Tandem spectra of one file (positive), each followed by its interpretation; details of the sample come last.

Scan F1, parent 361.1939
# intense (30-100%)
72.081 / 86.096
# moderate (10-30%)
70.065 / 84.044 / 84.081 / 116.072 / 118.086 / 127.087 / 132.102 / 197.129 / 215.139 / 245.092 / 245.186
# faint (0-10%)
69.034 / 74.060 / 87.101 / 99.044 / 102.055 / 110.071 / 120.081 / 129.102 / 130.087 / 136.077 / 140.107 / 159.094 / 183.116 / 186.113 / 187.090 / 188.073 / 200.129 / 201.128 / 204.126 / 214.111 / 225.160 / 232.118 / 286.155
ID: Low-mass fragments fit 140.107 C8H14NO+, 130.087 C6H12NO2+, 120.081 C8H10N+, 118.086 C5H12NO2+, 102.055 C4H8NO2+, 86.096 C5H12N+, 84.081 C5H10N+, 84.044 C4H6NO+, 74.060 C3H8NO+, 72.081 C4H10N+, 70.065 C4H8N+. Often a marker: 86.096 (leucine or isoleucine immonium), 84.081 (lysine or pipecolate immonium), 70.065 (proline immonium); isomers are possible. Eluted at 1.9 min.

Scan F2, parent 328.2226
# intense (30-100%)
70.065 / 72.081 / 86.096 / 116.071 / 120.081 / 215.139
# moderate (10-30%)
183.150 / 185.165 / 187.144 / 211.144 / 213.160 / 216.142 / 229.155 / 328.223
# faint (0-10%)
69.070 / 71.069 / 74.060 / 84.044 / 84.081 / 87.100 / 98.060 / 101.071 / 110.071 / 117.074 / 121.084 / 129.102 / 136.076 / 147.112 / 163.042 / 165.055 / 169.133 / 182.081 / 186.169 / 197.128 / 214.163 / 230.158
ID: Likely formula C16H29N3O4 ([M+H]+, ion C16H30N3O4+). Likely class: Carboxylic acids and derivatives. Confidence 1.00. Eluted at 1.9 min.
Peak formulas, by exact mass: m/z 70.065 C4H8N+ | m/z 72.081 C4H10N+ | m/z 84.081 C5H10N+ | m/z 86.096 C5H12N+ | m/z 116.071 C5H10NO2+ | m/z 120.081 C8H10N+ | m/z 136.076 C8H10NO+ (C8H20N2O3 lost) | m/z 169.133 C9H17N2O+ (C7H13NO3 lost) | m/z 182.081 C9H12NO3+ (C7H18N2O lost) | m/z 183.150 C10H19N2O+ (C6H11NO3 lost) | m/z 185.165 C10H21N2O+ (C6H9NO3 lost) | m/z 187.144 C9H19N2O2+ (C7H11NO2 lost) | m/z 211.144 C11H19N2O2+ (C5H11NO2 lost) | m/z 213.160 C11H21N2O2+ (C5H9NO2 lost) | m/z 215.139 C10H19N2O3+ (C6H11NO lost) | m/z 229.155 C11H21N2O3+ (C5H9NO lost) | m/z 328.223 C16H30N3O4+ precursor
Possible structures for C16H29N3O4 [M+H]+ (probability): Ile-Val-Pro, CCC(C)C(N)C(=O)NC(C(=O)N1CCCC1C(=O)O)C(C)C, p=9% | Ile-Pro-Val, CCC(C)C(N)C(=O)N1CCCC1C(=O)NC(C(=O)O)C(C)C, p=7% | Val-Ile-Pro, CCC(C)C(NC(=O)C(N)C(C)C)C(=O)N1CCCC1C(=O)O, p=3% | other, p=81%

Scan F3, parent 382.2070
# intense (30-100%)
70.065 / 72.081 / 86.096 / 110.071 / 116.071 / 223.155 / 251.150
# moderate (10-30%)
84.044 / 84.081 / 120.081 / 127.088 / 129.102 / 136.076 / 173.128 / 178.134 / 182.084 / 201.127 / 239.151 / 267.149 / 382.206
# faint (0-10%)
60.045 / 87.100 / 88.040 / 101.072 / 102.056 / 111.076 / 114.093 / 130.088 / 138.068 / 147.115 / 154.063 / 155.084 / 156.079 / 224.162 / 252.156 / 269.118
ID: Low-mass fragments fit 120.081 C8H10N+, 116.071 C5H10NO2+, 102.056 C4H8NO2+, 101.072 C4H9N2O+, 88.040 C3H6NO2+, 86.096 C5H12N+, 84.081 C5H10N+, 84.044 C4H6NO+, 72.081 C4H10N+, 70.065 C4H8N+, 60.045 C2H6NO+. Often a marker: 120.081 (phenylalanine immonium), 86.096 (leucine or isoleucine immonium), 84.081 (lysine or pipecolate immonium); isomers are possible. Eluted at 1.9 min.

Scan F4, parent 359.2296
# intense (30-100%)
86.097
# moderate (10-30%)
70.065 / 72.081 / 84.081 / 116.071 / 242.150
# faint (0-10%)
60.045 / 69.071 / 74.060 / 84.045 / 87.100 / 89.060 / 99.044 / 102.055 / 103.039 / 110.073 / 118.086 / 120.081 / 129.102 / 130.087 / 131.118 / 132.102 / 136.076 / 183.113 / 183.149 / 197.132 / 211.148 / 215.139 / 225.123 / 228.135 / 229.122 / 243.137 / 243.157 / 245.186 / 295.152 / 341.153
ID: Tentatively Ile-Gln-Val, CCC(C)C(N)C(=O)NC(CCC(N)=O)C(=O)NC(C(=O)O)C(C)C or a related isomer (C16H30N4O5, [M+H]+). Likely class: Carboxylic acids and derivatives. Confidence 0.52. Eluted at 1.9 min.
Peak formulas, by exact mass: m/z 70.065 C4H8N+ | m/z 72.081 C4H10N+ | m/z 84.045 C4H6NO+ | m/z 84.081 C5H10N+ | m/z 86.097 C5H12N+ | m/z 102.055 C4H8NO2+ | m/z 103.039 C4H7O3+ | m/z 116.071 C5H10NO2+ | m/z 118.086 C5H12NO2+ | m/z 120.081 C8H10N+ | m/z 129.102 C6H13N2O+ | m/z 131.118 C6H15N2O+ | m/z 183.113 C9H15N2O2+ (C7H16N2O3 lost) | m/z 183.149 C10H19N2O+ (C6H12N2O4 lost) | m/z 215.139 C10H19N2O3+ (C6H12N2O2 lost) | m/z 225.123 C11H17N2O3+ (C5H14N2O2 lost) | m/z 228.135 C10H18N3O3+ (C6H13NO2 lost) | m/z 242.150 C11H20N3O3+ (C5H11NO2 lost) | m/z 245.186 C12H25N2O3+ (C4H6N2O2 lost)
Possible structures for C16H30N4O5 [M+H]+ (probability): Ile-Gln-Val, CCC(C)C(N)C(=O)NC(CCC(N)=O)C(=O)NC(C(=O)O)C(C)C, p=38% | Leu-Gln-Val, CC(C)CC(N)C(=O)NC(CCC(N)=O)C(=O)NC(C(=O)O)C(C)C, p=11% | other, p=51%

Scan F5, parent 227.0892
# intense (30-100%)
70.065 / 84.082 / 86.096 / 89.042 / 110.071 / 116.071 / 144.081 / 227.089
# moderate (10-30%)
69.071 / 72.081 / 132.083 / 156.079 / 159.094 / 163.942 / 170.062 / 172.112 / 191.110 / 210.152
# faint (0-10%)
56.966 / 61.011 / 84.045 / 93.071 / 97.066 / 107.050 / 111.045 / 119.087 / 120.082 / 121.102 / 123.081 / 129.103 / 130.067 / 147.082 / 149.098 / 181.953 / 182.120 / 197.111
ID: Low-mass fragments fit 116.071 C5H10NO2+, 97.066 C6H9O+, 84.045 C4H6NO+, 72.081 C4H10N+, 70.065 C4H8N+, 69.071 C5H9+. Often a marker: 70.065 (proline immonium); isomers are possible. Eluted at 1.9 min.

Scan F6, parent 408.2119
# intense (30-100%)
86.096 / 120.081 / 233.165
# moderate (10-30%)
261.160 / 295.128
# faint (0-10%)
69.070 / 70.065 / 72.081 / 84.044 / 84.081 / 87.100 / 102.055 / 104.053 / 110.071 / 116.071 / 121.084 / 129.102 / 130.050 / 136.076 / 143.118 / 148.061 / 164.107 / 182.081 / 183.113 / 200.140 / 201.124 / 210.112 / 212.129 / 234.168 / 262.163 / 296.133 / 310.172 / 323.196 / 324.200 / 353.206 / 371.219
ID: Tentatively Leu-Phe-Glu, CC(C)CC(N)C(=O)NC(Cc1ccccc1)C(=O)NC(CCC(=O)O)C(=O)O or a related isomer (C20H29N3O6, [M+H]+). Likely class: Polypeptides. Confidence 0.52. Eluted at 1.9 min.
Peak formulas, by exact mass: m/z 70.065 C4H8N+ | m/z 72.081 C4H10N+ | m/z 84.044 C4H6NO+ | m/z 86.096 C5H12N+ | m/z 120.081 C8H10N+ | m/z 136.076 C8H10NO+ | m/z 148.061 C5H10NO4+ | m/z 200.140 C9H18N3O2+ | m/z 233.165 C14H21N2O+ (C6H9NO5 lost) | m/z 261.160 C15H21N2O2+ (C5H9NO4 lost) | m/z 295.128 C14H19N2O5+ (C6H11NO lost) | m/z 323.196 C17H27N2O4+ (C3H3NO2 lost)
Possible structures for C20H29N3O6 [M+H]+ (probability): Ile-Phe-Glu, CCC(C)C(N)C(=O)NC(Cc1ccccc1)C(=O)NC(CCC(=O)O)C(=O)O, p=17% | Leu-Phe-Glu, CC(C)CC(N)C(=O)NC(Cc1ccccc1)C(=O)NC(CCC(=O)O)C(=O)O, p=12% | other, p=71%

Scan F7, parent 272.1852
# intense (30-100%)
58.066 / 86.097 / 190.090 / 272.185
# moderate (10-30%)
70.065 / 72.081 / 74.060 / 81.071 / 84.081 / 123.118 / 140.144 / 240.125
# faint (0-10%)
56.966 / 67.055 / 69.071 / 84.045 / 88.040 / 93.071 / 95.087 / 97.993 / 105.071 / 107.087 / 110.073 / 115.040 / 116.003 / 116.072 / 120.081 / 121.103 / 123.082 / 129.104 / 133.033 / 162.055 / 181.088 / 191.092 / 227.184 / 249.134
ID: Best ion formula, uncertain: C14H26NO4+. Confidence 0.53. Eluted at 1.9 min.
Peak formulas, by exact mass: m/z 58.066 C3H8N+ | m/z 67.055 C5H7+ | m/z 69.071 C5H9+ | m/z 70.065 C4H8N+ | m/z 72.081 C4H10N+ | m/z 74.060 C3H8NO+ (C11H18O3 lost) | m/z 81.071 C6H9+ (C8H17NO4 lost) | m/z 84.045 C4H6NO+ (C10H20O3 lost) | m/z 84.081 C5H10N+ (C9H16O4 lost) | m/z 86.097 C5H12N+ (C9H14O4 lost) | m/z 88.040 C3H6NO2+ (C11H20O2 lost) | m/z 120.081 C8H10N+ (C6H16O4 lost) | m/z 140.144 C9H18N+ (C5H8O4 lost) | m/z 272.185 C14H26NO4+ precursor
Possible structures for C14H25NO4 [M+H]+ (probability): CC1(C)CC(OC(=O)CCCC(=O)O)CC(C)(C)N1, p=25% | COC(=O)CCC(=O)OC1CC(C)(C)NC(C)(C)C1, p=4% | other, p=71%

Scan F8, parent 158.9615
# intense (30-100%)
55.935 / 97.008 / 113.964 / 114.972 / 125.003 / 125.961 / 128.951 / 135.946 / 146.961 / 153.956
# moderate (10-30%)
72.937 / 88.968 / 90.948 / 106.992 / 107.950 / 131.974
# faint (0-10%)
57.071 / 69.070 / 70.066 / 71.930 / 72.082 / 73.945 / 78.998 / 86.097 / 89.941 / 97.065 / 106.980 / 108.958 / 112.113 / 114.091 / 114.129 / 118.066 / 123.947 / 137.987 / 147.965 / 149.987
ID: Likely inorganic or metal-containing ion. Confidence 0.80. Eluted at 2.0 min.

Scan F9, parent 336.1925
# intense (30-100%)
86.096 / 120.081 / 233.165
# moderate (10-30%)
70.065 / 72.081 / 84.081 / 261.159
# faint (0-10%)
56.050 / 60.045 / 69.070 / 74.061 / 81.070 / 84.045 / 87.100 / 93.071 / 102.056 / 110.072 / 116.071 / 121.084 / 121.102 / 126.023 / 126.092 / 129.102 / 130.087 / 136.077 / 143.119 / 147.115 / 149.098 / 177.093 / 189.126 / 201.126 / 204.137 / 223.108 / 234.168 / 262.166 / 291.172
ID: Tentatively Leu-Phe-Gly, CC(C)CC(N)C(=O)NC(Cc1ccccc1)C(=O)NCC(=O)O or a related isomer (C17H25N3O4, [M+H]+). Likely class: Polypeptides. Confidence 0.52. Eluted at 2.0 min.
Peak formulas, by exact mass: m/z 70.065 C4H8N+ | m/z 72.081 C4H10N+ | m/z 84.045 C4H6NO+ | m/z 84.081 C5H10N+ | m/z 86.096 C5H12N+ | m/z 110.072 C5H8N3+ | m/z 116.071 C5H10NO2+ | m/z 120.081 C8H10N+ | m/z 129.102 C6H13N2O+ | m/z 130.087 C6H12NO2+ | m/z 223.108 C11H15N2O3+ (C6H11NO lost) | m/z 233.165 C14H21N2O+ (C3H5NO3 lost) | m/z 261.159 C15H21N2O2+ (C2H5NO2 lost)
Possible structures for C17H25N3O4 [M+H]+ (probability): Leu-Phe-Gly, CC(C)CC(N)C(=O)NC(Cc1ccccc1)C(=O)NCC(=O)O, p=38% | Ile-Phe-Gly, CCC(C)C(N)C(=O)NC(Cc1ccccc1)C(=O)NCC(=O)O, p=7% | other, p=55%

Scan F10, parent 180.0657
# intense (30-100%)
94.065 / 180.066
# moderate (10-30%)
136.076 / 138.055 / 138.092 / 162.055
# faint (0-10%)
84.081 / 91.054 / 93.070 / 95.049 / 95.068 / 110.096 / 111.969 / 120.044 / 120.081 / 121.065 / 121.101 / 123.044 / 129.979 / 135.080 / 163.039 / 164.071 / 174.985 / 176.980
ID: Likely 4-Acetamidobenzoic acid, CC(=O)Nc1ccc(C(=O)O)cc1 (C9H9NO3, [M+H]+). Likely class: Benzene and substituted derivatives. Confidence 0.88. Eluted at 2.0 min.
Peak formulas, by exact mass: m/z 94.065 C6H8N+ (C3H2O3 lost) | m/z 136.076 C8H10NO+ (CO2 lost) | m/z 138.055 C7H8NO2+ (C2H2O lost) | m/z 162.055 C9H8NO2+ (H2O lost) | m/z 163.039 C9H7O3+ (NH3 lost) | m/z 180.066 C9H10NO3+ precursor
Possible structures for C9H9NO3 [M+H]+ (probability): 4-Acetamidobenzoic acid, CC(=O)Nc1ccc(C(=O)O)cc1, p=88% | other, p=12%

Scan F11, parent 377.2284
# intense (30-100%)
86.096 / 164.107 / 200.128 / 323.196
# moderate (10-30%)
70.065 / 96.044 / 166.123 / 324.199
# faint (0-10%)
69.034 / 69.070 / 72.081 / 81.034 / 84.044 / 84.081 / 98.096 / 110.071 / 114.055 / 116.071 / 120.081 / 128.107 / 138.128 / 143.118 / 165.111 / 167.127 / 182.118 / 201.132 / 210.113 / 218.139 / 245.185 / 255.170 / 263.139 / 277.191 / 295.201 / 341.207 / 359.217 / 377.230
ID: Likely formula C17H32N2O7 ([M+H]+, ion C17H33N2O7+). Likely class: Carboxylic acids and derivatives. Confidence 0.90. Eluted at 2.0 min.
Peak formulas, by exact mass: m/z 70.065 C4H8N+ | m/z 72.081 C4H10N+ | m/z 86.096 C5H12N+ | m/z 96.044 C5H6NO+ | m/z 164.107 C10H14NO+ | m/z 166.123 C10H16NO+ | m/z 182.118 C10H16NO2+ (C7H17NO5 lost) | m/z 200.128 C10H18NO3+ (C7H15NO4 lost) | m/z 218.139 C10H20NO4+ (C7H13NO3 lost) | m/z 255.170 C13H23N2O3+ (C4H10O4 lost) | m/z 277.191 C16H25N2O2+ (CH8O5 lost) | m/z 295.201 C16H27N2O3+ (CH6O4 lost) | m/z 323.196 C17H27N2O4+ (3 H2O lost) | m/z 341.207 C17H29N2O5+ (2 H2O lost) | m/z 359.217 C17H31N2O6+ (H2O lost) | m/z 377.230 C17H33N2O7+ precursor

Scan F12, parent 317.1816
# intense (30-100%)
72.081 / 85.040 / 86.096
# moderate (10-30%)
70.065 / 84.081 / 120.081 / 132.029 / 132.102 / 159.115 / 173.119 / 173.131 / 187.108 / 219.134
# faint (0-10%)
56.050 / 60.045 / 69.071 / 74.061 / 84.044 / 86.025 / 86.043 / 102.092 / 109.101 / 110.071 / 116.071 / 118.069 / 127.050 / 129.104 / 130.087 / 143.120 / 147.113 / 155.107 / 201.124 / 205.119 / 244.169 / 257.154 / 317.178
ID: Best ion formula, uncertain: C13H25N4O5+. Confidence 0.54. Eluted at 2.0 min.
Peak formulas, by exact mass: m/z 60.045 C2H6NO+ | m/z 70.065 C4H8N+ | m/z 72.081 C4H10N+ | m/z 84.044 C4H6NO+ | m/z 84.081 C5H10N+ | m/z 85.040 C3H5N2O+ | m/z 86.096 C5H12N+ | m/z 109.101 C8H13+ | m/z 110.071 C5H8N3+ | m/z 116.071 C5H10NO2+ | m/z 120.081 C8H10N+ (C5H15N3O5 lost) | m/z 127.050 C5H7N2O2+ (C8H18N2O3 lost) | m/z 130.087 C6H12NO2+ (C7H13N3O3 lost) | m/z 132.029 C4H6NO4+ (C9H19N3O lost) | m/z 132.102 C6H14NO2+ (C7H11N3O3 lost) | m/z 147.113 C6H15N2O2+ (C7H10N2O3 lost) | m/z 155.107 C9H15O2+ (C4H10N4O3 lost) | m/z 173.119 C12H15N+• | m/z 187.108 C8H15N2O3+ (C5H10N2O2 lost) | m/z 201.124 C9H17N2O3+ (C4H8N2O2 lost) | m/z 205.119 C8H17N2O4+ (C5H8N2O lost) | m/z 219.134 C9H19N2O4+ (C4H6N2O lost) | m/z 317.178 C13H25N4O5+ precursor

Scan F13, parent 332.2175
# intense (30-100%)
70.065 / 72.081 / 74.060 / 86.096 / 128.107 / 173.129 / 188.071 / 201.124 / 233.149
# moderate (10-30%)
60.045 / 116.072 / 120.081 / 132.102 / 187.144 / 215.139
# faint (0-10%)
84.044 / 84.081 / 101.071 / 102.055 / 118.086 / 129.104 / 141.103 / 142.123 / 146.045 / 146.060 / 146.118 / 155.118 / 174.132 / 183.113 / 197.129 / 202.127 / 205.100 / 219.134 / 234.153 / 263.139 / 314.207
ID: Likely formula C15H29N3O5 ([M+H]+, ion C15H30N3O5+). Confidence 0.97. Eluted at 2.0 min.
Peak formulas, by exact mass: m/z 60.045 C2H6NO+ | m/z 70.065 C4H8N+ | m/z 72.081 C4H10N+ | m/z 74.060 C3H8NO+ | m/z 84.044 C4H6NO+ | m/z 84.081 C5H10N+ | m/z 86.096 C5H12N+ | m/z 101.071 C4H9N2O+ | m/z 102.055 C4H8NO2+ | m/z 118.086 C5H12NO2+ | m/z 120.081 C8H10N+ | m/z 128.107 C7H14NO+ | m/z 132.102 C6H14NO2+ | m/z 141.103 C7H13N2O+ (C8H17NO4 lost) | m/z 142.123 C8H16NO+ (C7H14N2O4 lost) | m/z 146.045 C5H8NO4+ (C10H22N2O lost) | m/z 146.060 C9H8NO+ (C6H22N2O4 lost) | m/z 146.118 C7H16NO2+ (C8H14N2O3 lost) | m/z 155.118 C8H15N2O+ (C7H15NO4 lost) | m/z 173.129 C8H17N2O2+ (C7H13NO3 lost) | m/z 183.113 C9H15N2O2+ (C6H15NO3 lost) | m/z 187.144 C9H19N2O2+ (C6H11NO3 lost) | m/z 197.129 C10H17N2O2+ (C5H13NO3 lost) | m/z 201.124 C9H17N2O3+ (C6H13NO2 lost) | m/z 215.139 C10H19N2O3+ (C5H11NO2 lost) | m/z 219.134 C9H19N2O4+ (C6H11NO lost) | m/z 233.149 C10H21N2O4+ (C5H9NO lost) | m/z 314.207 C15H28N3O4+ (H2O lost)
Possible structures for C15H29N3O5 [M+H]+ (probability): Leu-Thr-Val, CC(C)CC(N)C(=O)NC(C(=O)NC(C(=O)O)C(C)C)C(C)O, p=7% | Val-Thr-Leu, CC(C)CC(NC(=O)C(NC(=O)C(N)C(C)C)C(C)O)C(=O)O, p=7% | other, p=86%

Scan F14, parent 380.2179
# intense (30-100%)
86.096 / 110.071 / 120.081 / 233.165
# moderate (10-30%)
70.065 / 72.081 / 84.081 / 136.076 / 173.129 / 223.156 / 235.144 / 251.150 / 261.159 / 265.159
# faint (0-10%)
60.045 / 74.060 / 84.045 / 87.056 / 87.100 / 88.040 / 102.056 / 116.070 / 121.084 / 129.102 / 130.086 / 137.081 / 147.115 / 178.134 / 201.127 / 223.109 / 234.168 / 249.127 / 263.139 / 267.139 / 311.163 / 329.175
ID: Tentatively Leu-Phe-Thr, CC(C)CC(N)C(=O)NC(Cc1ccccc1)C(=O)NC(C(=O)O)C(C)O or a related isomer (C19H29N3O5, [M+H]+). Confidence 0.52. Eluted at 2.0 min.
Peak formulas, by exact mass: m/z 70.065 C4H8N+ | m/z 72.081 C4H10N+ | m/z 74.060 C3H8NO+ | m/z 84.045 C4H6NO+ | m/z 84.081 C5H10N+ | m/z 86.096 C5H12N+ | m/z 110.071 C5H8N3+ | m/z 116.070 C5H10NO2+ | m/z 120.081 C8H10N+ | m/z 129.102 C6H13N2O+ | m/z 130.086 C6H12NO2+ | m/z 136.076 C8H10NO+ | m/z 173.129 C8H17N2O2+ | m/z 178.134 C10H16N3+ | m/z 201.127 C14H17O+ (C5H13N3O4 lost) | m/z 223.109 C11H15N2O3+ (C8H15NO2 lost) | m/z 223.156 C10H23O5+ (C9H7N3 lost) | m/z 233.165 C14H21N2O+ (C5H9NO4 lost) | m/z 235.144 C13H19N2O2+ (C6H11NO3 lost) | m/z 249.127 C18H17O+ (CH13N3O4 lost) | m/z 251.150 C14H21NO3+• | m/z 261.159 C15H21N2O2+ (C4H9NO3 lost) | m/z 263.139 C14H19N2O3+ (C5H11NO2 lost) | m/z 265.159 C17H19N3+• | m/z 267.139 C18H19O2+ (CH11N3O3 lost)
Possible structures for C19H29N3O5 [M+H]+ (probability): Ile-Phe-Thr, CCC(C)C(N)C(=O)NC(Cc1ccccc1)C(=O)NC(C(=O)O)C(C)O, p=11% | Leu-Phe-Thr, CC(C)CC(N)C(=O)NC(Cc1ccccc1)C(=O)NC(C(=O)O)C(C)O, p=10% | other, p=79%

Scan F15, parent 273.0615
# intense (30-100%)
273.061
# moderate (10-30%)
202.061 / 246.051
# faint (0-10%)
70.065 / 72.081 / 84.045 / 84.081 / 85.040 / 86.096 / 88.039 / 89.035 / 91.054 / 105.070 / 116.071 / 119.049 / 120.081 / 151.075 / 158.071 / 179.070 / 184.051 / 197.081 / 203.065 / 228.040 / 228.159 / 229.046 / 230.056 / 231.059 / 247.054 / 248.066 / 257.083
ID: Likely metal adduct ion. Confidence 0.66. Eluted at 2.0 min.

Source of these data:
Organism or sample type: Mus musculus
MS platform: Q-Exactive
Preparation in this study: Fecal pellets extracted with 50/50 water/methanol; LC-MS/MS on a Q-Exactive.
Cage: 10
Extract: 50/50 water/methanol
Setting: In chamber
Latitude and longitude as deposited: 32.84 N, 117.26 W
Genotype: LDLR knockout
Medium: high-fat diet
Material: feces
Treatment: intermittent hypoxia (IHH)
Dose: 4 weeks
Time: collection 2
Study: Mouse Fecal Metabolites
